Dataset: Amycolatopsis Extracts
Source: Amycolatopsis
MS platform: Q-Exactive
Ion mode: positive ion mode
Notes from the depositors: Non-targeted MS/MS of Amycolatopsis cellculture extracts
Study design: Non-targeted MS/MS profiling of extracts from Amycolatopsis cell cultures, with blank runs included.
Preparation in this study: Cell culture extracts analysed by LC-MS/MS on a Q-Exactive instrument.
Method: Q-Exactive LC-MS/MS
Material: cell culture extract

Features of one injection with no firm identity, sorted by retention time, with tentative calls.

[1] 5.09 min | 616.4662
83.0857;7 [C6H11+], 85.1014;34 [C6H13+], 87.0442;9 [C4H7O2+], 89.0599;100 [C4H9O2+], 97.1013;3, 99.1170;4, 107.0854;3, 117.0912;10 [C6H13O2+], 125.0963;3, 131.0703;3,
133.0861;59 [C6H13O3+], 141.1636;6 [C10H21+], 177.1124;23 [C8H17O4+], 221.1386;4 [C10H21O5+], 227.1285;3, 229.2169;8 [C14H29O2+], 273.2421;7 [C16H33O3+], 599.4360;9 [C30H63O11+ loss of NH3], 616.4600;7 [C30H66NO11+ (precursor)]
[M+NH4]+ of C30H62O11; a weak lead is CCCCCCCCCCOCCOCCOCCOCCOCCOCCOCCOCCOCCOCCO or something close to it. Likely class: Organooxygen compounds.
Chance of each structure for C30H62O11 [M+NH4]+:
  CCCCCCCCCCOCCOCCOCCOCCOCCOCCOCCOCCOCCOCCO (60%)
  other (40%)

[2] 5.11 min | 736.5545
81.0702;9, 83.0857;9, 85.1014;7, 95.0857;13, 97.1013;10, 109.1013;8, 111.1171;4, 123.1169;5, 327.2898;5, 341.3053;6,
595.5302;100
Small ions: 109.1013 C8H13+, 97.1013 C7H13+, 95.0857 C7H11+, 85.1014 C6H13+, 83.0857 C6H11+, 81.0702 C6H9+. Tentative formulas, best first: C39H78NO11+ (95% of fragment height). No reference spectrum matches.

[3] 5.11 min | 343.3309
81.0701;23 [C6H9+], 83.0858;14 [C6H11+], 93.0701;8 [C7H9+], 95.0856;26 [C7H11+], 97.1014;9 [C7H13+], 107.0855;9 [C8H11+], 109.1012;16 [C8H13+], 111.0805;4 [C7H11O+], 115.0863;4, 119.0855;5 [C9H11+],
121.1014;13 [C9H13+], 123.1170;11 [C9H15+], 133.1015;8 [C10H13+], 135.1170;11 [C10H15+], 137.1324;6 [C10H17+], 147.1172;7 [C11H15+ loss of C9H28N2O2], 149.1325;6 [C11H17+ loss of C9H26N2O2], 161.1325;5 [C12H17+ loss of C8H26N2O2], 163.1482;6 [C12H19+ loss of C8H24N2O2], 175.1485;5 [C13H19+ loss of C7H24N2O2],
179.1798;4 [C13H23+ loss of C7H20N2O2], 245.2267;22, 263.2365;31, 280.2632;50 [C18H34NO+ loss of C2H9NO], 282.2790;100 [C18H36NO+ loss of C2H7NO], 307.2630;5, 326.3050;15 [C20H40NO2+ loss of NH3], 343.3317;26 [C20H43N2O2+ (precursor)]
C20H43N2O2+; most likely C20H42N2O2 as [M+H]+. No structure assigned.

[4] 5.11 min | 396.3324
83.0858;8 [C6H11+], 85.1014;43 [C6H13+], 87.0441;3, 89.0599;100 [C4H9O2+], 99.1171;4, 133.0860;71 [C6H13O3+], 141.1635;4 [C10H21+], 151.0966;7 [C6H15O4+], 177.1122;16 [C8H17O4+], 195.1224;4,
229.2163;5, 239.1491;38 [C10H23O6+ loss of C10H23N], 273.2416;3, 379.3058;59 [C20H43O6+ loss of NH3]
[M+NH4]+ of C20H42O6; a weak lead is 2-[2-[2-[2-(2-decoxyethoxy)ethoxy]ethoxy]ethoxy]ethanol, CCCCCCCCCCOCCOCCOCCOCCOCCO or something close to it. Likely class: Organooxygen compounds.
Chance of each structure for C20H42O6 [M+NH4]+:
  2-[2-[2-[2-(2-decoxyethoxy)ethoxy]ethoxy]ethoxy]ethanol, CCCCCCCCCCOCCOCCOCCOCCOCCO (51%)
  CCCCC(C)CCCCOCCOCCOCCOCCOCCO (6%)
  CCCCCCC(C)CCOCCOCCOCCOCCOCCO (5%)
  CC(C)CCCCCCCOCCOCCOCCOCCOCCO (4%)
  CCCCCC(C)CCCOCCOCCOCCOCCOCCO (4%)
  other (30%)

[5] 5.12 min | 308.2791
83.0857;4, 85.1014;43 [C6H13+], 89.0599;76, 98.9843;100, 107.0703;5 [C4H11O3+], 133.0860;24, 151.0967;96 [C6H15O4+ loss of C10H23N], 155.0470;6, 164.1071;6, 192.1383;14,
211.1097;3, 290.2121;14, 291.2527;35 [C16H35O4+ loss of NH3]
The ion is C16H38NO4+. Likely class: Organooxygen compounds.

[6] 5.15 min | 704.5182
85.1014;19 [C6H13+], 87.0443;13 [C4H7O2+], 89.0599;100 [C4H9O2+], 115.0755;7 [C6H11O2+], 117.0912;10 [C6H13O2+], 131.0705;4, 133.0861;64 [C6H13O3+], 175.0967;3, 177.1124;18 [C8H17O4+], 221.1387;4 [C10H21O5+],
273.2426;4 [C16H33O3+], 447.3494;3, 687.4909;4 [C34H71O13+ loss of NH3], 704.5172;6 [C34H74NO13+ (precursor)]
[M+NH4]+ of C34H70O13; a weak lead is CCCCCCCCCCOCCOCCOCCOCCOCCOCCOCCOCCOCCOCCOCCOCCO or something close to it. Likely class: Organooxygen compounds.
Chance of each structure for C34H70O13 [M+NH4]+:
  CCCCCCCCCCOCCOCCOCCOCCOCCOCCOCCOCCOCCOCCOCCOCCO (54%)
  other (46%)

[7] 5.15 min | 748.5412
85.1014;18 [C6H13+], 87.0443;12 [C4H7O2+], 89.0599;100 [C4H9O2+], 115.0755;5 [C6H11O2+], 117.0909;10 [C6H13O2+], 133.0860;60 [C6H13O3+], 177.1124;15 [C8H17O4+], 221.1380;4 [C10H21O5+], 297.2397;6, 447.3461;5,
748.5377;5 [C36H78NO14+ (precursor)]
[M+NH4]+ of C36H74O14; a weak lead is CCCCCCCCCCOCCOCCOCCOCCOCCOCCOCCOCCOCCOCCOCCOCCOCCO or something close to it. Likely class: Organooxygen compounds.
Chance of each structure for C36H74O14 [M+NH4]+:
  CCCCCCCCCCOCCOCCOCCOCCOCCOCCOCCOCCOCCOCCOCCOCCOCCO (58%)
  other (42%)

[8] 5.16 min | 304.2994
91.0543;39 [C7H7+], 212.2375;24 [C14H30N+ loss of C7H8], 304.2995;100 [C21H38N+ (precursor)]
[M]+ of C21H38N; a weak lead is Benzododecinium, CCCCCCCCCCCC[N+](C)(C)Cc1ccccc1 or something close to it. Likely class: Benzene and substituted derivatives.
Chance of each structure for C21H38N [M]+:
  Benzododecinium, CCCCCCCCCCCC[N+](C)(C)Cc1ccccc1 (63%)
  other (37%)

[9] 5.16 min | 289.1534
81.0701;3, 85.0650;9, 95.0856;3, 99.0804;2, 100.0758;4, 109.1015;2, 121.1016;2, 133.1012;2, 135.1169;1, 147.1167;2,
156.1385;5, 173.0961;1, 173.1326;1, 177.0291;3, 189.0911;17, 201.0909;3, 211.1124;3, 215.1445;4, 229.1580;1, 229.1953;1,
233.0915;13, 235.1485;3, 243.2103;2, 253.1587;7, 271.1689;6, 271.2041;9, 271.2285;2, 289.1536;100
The ion is C12H27NaO4P+. This scan alone may not settle the call.

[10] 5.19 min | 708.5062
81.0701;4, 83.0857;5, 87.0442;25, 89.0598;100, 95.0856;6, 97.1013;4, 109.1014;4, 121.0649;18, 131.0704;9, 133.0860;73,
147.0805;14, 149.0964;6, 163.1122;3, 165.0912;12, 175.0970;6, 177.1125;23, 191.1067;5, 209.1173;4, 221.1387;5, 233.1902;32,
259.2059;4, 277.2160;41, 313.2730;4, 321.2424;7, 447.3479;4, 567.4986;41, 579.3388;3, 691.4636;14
Small ions: 95.0856 C7H11+, 89.0598 C4H9O2+, 87.0442 C4H7O2+. Often a marker: 89.0598 (polyethylene glycol unit); isomers are possible. Tentative formulas, best first: C40H70NO9+ (100% of fragment height). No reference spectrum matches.

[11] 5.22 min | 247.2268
85.1014;47 [C6H13+ loss of C8H18O3], 89.0598;100, 107.0704;78 [C4H11O3+ loss of C10H20], 124.0871;19
[M+H]+ of C14H30O3; a weak lead is 2-(2-decoxyethoxy)ethanol, CCCCCCCCCCOCCOCCO or something close to it. Likely class: Organooxygen compounds.
Chance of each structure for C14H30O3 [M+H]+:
  2-(2-decoxyethoxy)ethanol, CCCCCCCCCCOCCOCCO (61%)
  2-[2-(8-methylnonoxy)ethoxy]ethanol, CC(C)CCCCCCCOCCOCCO (5%)
  other (34%)

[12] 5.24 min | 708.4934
81.0701;9 [C6H9+], 83.0858;10 [C6H11+], 85.1013;6 [C6H13+], 87.0443;8 [C4H7O2+], 89.0599;29 [C4H9O2+], 95.0856;13 [C7H11+], 97.1013;8 [C7H13+], 109.1013;9 [C8H13+], 111.1171;3, 121.0650;6 [C8H9O+],
123.1169;5 [C9H15+], 131.0702;4, 133.0860;23 [C6H13O3+], 147.0807;4 [C10H11O+], 177.1125;7 [C8H17O4+], 233.1903;8 [C16H25O+], 239.2370;4, 277.2160;12 [C18H29O2+], 282.2790;3, 313.2732;10 [C19H37O3+],
329.2684;4, 567.4989;100 [C35H67O5+ loss of CH3NO7], 691.4640;4 [C36H67O12+ loss of NH3], 708.4931;5 [C36H70NO12+ (precursor)]
Tentatively Octoxynol-11, CC(C)(C)CC(C)(C)c1ccc(OCCOCCOCCOCCOCCOCCOCCOCCOCCOCCOCCO)cc1 (C36H66O12, [M+NH4]+). This scan alone may not settle the call.
Chance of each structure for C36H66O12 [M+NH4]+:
  Octoxynol-11, CC(C)(C)CC(C)(C)c1ccc(OCCOCCOCCOCCOCCOCCOCCOCCOCCOCCOCCO)cc1 (50%)
  CCCCCCCCc1ccc(OCCOCCOCCOCCOCCOCCOCCOCCOCCOCCOCCO)cc1 (3%)
  other (47%)

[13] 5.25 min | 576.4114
87.0442;15 [C4H7O2+], 89.0599;100 [C4H9O2+], 121.0649;29 [C8H9O+], 131.0703;6 [C6H11O3+], 133.0860;72 [C6H13O3+], 147.0807;15 [C10H11O+], 149.0963;5 [C10H13O+], 165.0912;22 [C10H13O2+], 177.1125;24 [C8H17O4+], 191.1069;4,
209.1175;8 [C12H17O3+], 221.1386;5 [C10H21O5+], 233.1902;29 [C16H25O+], 259.2056;3, 277.2161;47 [C18H29O2+], 321.2425;9, 447.2592;18 [C22H39O9+ loss of C8H19N], 559.3851;32 [C30H55O9+ loss of NH3], 576.4135;13 [C30H58NO9+ (precursor)]
Tentatively Anapoe-X-114, CC(C)(C)CC(C)(C)c1ccc(OCCOCCOCCOCCOCCOCCOCCOCCO)cc1 (C30H54O9, [M+NH4]+).
Chance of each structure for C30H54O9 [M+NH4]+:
  Anapoe-X-114, CC(C)(C)CC(C)(C)c1ccc(OCCOCCOCCOCCOCCOCCOCCOCCO)cc1 (53%)
  CCCCCCCCc1ccc(OCCOCCOCCOCCOCCOCCOCCOCCO)cc1 (11%)
  other (36%)

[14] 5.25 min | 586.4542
83.0858;4, 85.1014;31 [C6H13+], 87.0443;8 [C4H7O2+], 89.0599;100 [C4H9O2+], 97.1014;6 [C7H13+], 99.1169;6 [C7H15+], 117.0911;10 [C6H13O2+], 131.0706;3, 131.1067;4 [C7H15O2+], 133.0860;74 [C6H13O3+],
155.1796;6 [C11H23+], 177.1123;25 [C8H17O4+], 221.1385;6 [C10H21O5+], 243.2321;8 [C15H31O2+], 283.1750;4, 287.2579;7 [C17H35O3+], 406.2930;5, 415.2544;7 [C18H39O10+ loss of C11H25N], 447.3473;5, 569.4267;15 [C29H61O10+ loss of NH3],
586.4529;8 [C29H64NO10+ (precursor)]
[M+NH4]+ of C29H60O10; a weak lead is CCCCCCCCCCCOCCOCCOCCOCCOCCOCCOCCOCCOCCO or something close to it. Likely class: Organooxygen compounds.
Chance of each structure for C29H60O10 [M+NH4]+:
  CCCCCCCCCCCOCCOCCOCCOCCOCCOCCOCCOCCOCCO (60%)
  other (40%)

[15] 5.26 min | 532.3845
87.0442;10 [C4H7O2+], 89.0599;100, 93.0700;4 [C7H9+], 121.0649;41 [C8H9O+], 133.0860;84, 147.0806;14 [C10H11O+], 149.0965;5 [C10H13O+], 165.0912;30 [C10H13O2+], 177.1125;25, 191.1069;4,
209.1176;13 [C12H17O3+], 211.1330;3, 221.1383;4, 233.1904;31 [C16H25O+ from *CCOc1ccc(C(C)(C)CC(C)(C)C)cc1], 277.2161;49 [C18H29O2+ from *CCOCCOc1ccc(C(C)(C)CC(C)(C)C)cc1], 315.1794;5 [C16H27O6+], 321.2422;10, 359.2069;3, 403.2332;40 [C20H35O8+ from *c1ccc(OCCOCCOCCOCCOCCOCCOCCO)cc1], 447.3470;3,
515.3584;44 [C28H51O8+ loss of NH3], 532.3835;18 [C28H54NO8+ (precursor)]
Likely CC(C)(C)CC(C)(C)c1ccc(OCCOCCOCCOCCOCCOCCOCCO)cc1 (C28H50O8, [M+NH4]+). Likely class: Benzene and substituted derivatives.
Chance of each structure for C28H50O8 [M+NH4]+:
  CC(C)(C)CC(C)(C)c1ccc(OCCOCCOCCOCCOCCOCCOCCO)cc1 (79%)
  other (21%)

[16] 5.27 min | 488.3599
85.1016;3, 87.0442;6 [C4H7O2+], 89.0599;100, 93.0701;4, 121.0649;47 [C8H9O+], 133.0861;62, 135.0804;3, 145.1224;6 [C8H17O2+], 147.0807;12 [C10H11O+], 165.0912;44 [C10H13O2+],
177.1125;17, 199.0733;3, 209.1175;14 [C12H17O3+], 233.1905;24 [C16H25O+ from *CCOc1ccc(C(C)(C)CC(C)(C)C)cc1], 271.1552;6 [C14H23O5+], 277.2162;37, 315.1806;3, 321.2416;6, 359.2068;62 [C18H31O7+ from *c1ccc(OCCOCCOCCOCCOCCOCCO)cc1], 447.3461;3,
471.3323;41 [C26H47O7+ loss of NH3]
Likely CC(C)(C)CC(C)(C)c1ccc(OCCOCCOCCOCCOCCOCCO)cc1 (C26H46O7, [M+NH4]+). Likely class: Benzene and substituted derivatives.
Chance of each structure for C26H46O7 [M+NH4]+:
  CC(C)(C)CC(C)(C)c1ccc(OCCOCCOCCOCCOCCOCCO)cc1 (78%)
  other (22%)

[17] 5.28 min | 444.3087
83.0858;19 [C6H11+], 98.9843;10 [H4O4P+], 101.0962;30 [C6H13O+], 124.9999;4, 143.0105;12 [C2H8O5P+], 199.0731;100 [C6H16O5P+], 243.0994;4, 299.1615;83 [C12H28O6P+ loss of C8H19NO], 399.2511;52 [C18H40O7P+ loss of C2H7N]
C20H47NO7P+; most likely C20H43O7P as [M+NH4]+. No structure assigned.
Chance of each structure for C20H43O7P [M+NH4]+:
  CCCCCCOCCOP(=O)(OCCOCCCC)OCCOCCCC (in silico) (10%)
  other (90%)

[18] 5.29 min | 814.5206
83.0858;12 [C6H11+], 98.9843;5 [H4O4P+], 101.0962;20 [C6H13O+ from *CCOCCCC], 143.0105;8 [C2H8O5P+], 199.0731;69 [C6H16O5P+], 299.1615;68 [C12H28O6P+ from *OP(=O)(OCCOCCCC)OCCOCCCC], 399.2512;100
Likely Tri(butoxyethyl)phosphate, CCCCOCCOP(=O)(OCCOCCCC)OCCOCCCC (C18H39O7P, [2M+NH4]+). Likely class: Organic phosphoric acids and derivatives. This ion alone may not settle the call.

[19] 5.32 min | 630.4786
85.1014;40 [C6H13+], 87.0442;13 [C4H7O2+], 89.0599;100 [C4H9O2+], 99.1169;3, 103.0756;5 [C5H11O2+], 117.0911;6 [C6H13O2+], 131.0704;5 [C6H11O3+], 133.0860;74 [C6H13O3+], 175.0966;4, 177.1124;25 [C8H17O4+],
199.2060;4, 221.1389;5 [C10H21O5+], 243.2324;6 [C15H31O2+], 415.2544;9 [C18H39O10+], 447.3462;4, 613.4526;5 [C31H65O11+ loss of NH3], 630.4852;6 [C31H68NO11+ (precursor)]
[M+NH4]+ of C31H64O11; a weak lead is CCCCCCCCCCCOCCOCCOCCOCCOCCOCCOCCOCCOCCOCCO or something close to it. Likely class: Organooxygen compounds.
Chance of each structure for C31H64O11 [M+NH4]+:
  CCCCCCCCCCCOCCOCCOCCOCCOCCOCCOCCOCCOCCOCCO (57%)
  other (43%)
